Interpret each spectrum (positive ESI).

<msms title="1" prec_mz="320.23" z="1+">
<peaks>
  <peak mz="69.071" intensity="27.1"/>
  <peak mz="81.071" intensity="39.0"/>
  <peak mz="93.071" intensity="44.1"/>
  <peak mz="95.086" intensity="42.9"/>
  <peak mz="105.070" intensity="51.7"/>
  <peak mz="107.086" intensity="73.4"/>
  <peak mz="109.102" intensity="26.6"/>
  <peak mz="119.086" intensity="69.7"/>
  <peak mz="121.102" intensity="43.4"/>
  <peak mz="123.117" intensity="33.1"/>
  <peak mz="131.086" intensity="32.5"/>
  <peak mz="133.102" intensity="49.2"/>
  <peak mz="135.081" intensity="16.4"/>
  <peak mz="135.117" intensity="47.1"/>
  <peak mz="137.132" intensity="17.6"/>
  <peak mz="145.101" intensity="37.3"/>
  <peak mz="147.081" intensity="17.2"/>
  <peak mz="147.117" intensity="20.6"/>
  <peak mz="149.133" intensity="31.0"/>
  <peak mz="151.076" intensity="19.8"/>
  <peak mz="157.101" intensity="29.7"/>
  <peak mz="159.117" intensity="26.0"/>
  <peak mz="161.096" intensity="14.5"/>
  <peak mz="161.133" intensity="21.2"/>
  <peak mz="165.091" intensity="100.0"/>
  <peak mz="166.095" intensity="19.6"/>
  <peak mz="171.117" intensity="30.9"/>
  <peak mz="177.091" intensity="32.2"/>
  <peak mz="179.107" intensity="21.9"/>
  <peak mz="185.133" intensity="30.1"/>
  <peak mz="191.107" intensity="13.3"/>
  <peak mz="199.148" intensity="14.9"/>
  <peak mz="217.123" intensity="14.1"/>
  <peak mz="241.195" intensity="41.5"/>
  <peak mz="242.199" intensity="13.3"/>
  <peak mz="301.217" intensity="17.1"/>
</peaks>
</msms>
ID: Tentative composition C20H31O3+. What was isolated is the M+1 isotope of that ion. Estimated probability 0.59. RT = 265 s

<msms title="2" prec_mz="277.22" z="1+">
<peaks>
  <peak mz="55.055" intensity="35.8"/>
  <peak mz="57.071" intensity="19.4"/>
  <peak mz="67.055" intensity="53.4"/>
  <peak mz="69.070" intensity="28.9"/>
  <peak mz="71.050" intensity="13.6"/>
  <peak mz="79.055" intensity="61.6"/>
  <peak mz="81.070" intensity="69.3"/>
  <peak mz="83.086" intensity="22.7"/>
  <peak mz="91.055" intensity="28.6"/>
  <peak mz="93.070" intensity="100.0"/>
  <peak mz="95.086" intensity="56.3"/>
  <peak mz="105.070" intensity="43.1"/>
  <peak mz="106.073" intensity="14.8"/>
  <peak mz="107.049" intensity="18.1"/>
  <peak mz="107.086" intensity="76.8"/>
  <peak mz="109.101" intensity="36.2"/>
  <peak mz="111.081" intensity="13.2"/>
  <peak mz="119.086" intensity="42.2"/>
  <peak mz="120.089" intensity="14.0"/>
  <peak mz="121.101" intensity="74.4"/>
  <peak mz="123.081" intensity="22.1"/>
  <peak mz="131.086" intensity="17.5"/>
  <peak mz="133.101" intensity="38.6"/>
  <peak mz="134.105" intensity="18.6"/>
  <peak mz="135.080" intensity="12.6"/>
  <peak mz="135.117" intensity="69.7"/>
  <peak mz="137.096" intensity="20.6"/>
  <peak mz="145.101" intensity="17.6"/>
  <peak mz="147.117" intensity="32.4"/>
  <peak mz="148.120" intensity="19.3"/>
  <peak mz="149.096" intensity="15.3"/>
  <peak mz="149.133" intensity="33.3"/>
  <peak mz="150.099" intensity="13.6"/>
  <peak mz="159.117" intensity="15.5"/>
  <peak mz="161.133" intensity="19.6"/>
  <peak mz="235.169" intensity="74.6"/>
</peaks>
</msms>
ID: Low-mass fragments fit 69.070 C5H9+, 67.055 C5H7+, 57.071 C4H9+, 55.055 C4H7+. Formula: undetermined. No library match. RT = 264 s

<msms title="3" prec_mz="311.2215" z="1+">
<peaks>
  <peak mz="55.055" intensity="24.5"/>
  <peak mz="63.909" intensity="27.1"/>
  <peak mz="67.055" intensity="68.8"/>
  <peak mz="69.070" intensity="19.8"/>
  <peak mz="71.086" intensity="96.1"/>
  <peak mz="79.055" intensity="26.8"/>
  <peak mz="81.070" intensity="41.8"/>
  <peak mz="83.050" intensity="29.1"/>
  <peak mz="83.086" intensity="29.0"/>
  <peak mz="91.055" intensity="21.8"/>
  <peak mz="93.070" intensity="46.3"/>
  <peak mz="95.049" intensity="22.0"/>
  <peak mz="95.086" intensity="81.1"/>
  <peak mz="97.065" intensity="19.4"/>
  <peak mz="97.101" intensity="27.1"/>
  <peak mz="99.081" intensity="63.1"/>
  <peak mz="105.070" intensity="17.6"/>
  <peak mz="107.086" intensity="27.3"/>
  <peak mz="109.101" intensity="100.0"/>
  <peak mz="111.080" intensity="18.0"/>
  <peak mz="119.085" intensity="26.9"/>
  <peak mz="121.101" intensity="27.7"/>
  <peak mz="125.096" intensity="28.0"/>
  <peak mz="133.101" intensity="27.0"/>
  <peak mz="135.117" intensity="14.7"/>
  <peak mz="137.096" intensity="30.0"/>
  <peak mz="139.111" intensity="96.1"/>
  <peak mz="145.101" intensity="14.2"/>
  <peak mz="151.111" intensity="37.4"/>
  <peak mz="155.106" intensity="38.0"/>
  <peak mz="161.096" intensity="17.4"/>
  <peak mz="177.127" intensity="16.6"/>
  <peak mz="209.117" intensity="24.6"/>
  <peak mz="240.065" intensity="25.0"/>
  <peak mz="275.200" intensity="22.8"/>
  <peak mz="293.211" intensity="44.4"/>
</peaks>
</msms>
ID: Low-mass fragments fit 109.101 C8H13+, 95.086 C7H11+, 93.070 C7H9+, 71.086 C5H11+, 67.055 C5H7+. Formula: undetermined. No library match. RT = 267 s

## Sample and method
Organism or sample type: Euphorbiaceae
MS platform: Q-Exactive Plus
Preparation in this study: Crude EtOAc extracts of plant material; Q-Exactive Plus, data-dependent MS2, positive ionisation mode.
Material: plant crude extract
Extract: ethyl acetate
Method: Q-Exactive Plus, ddMS2, positive mode
Setting: New Caledonia
Title: New Caledonian Euphorbiaceae part1
Tags: euphorbiaceae, new-caledonia
Accession: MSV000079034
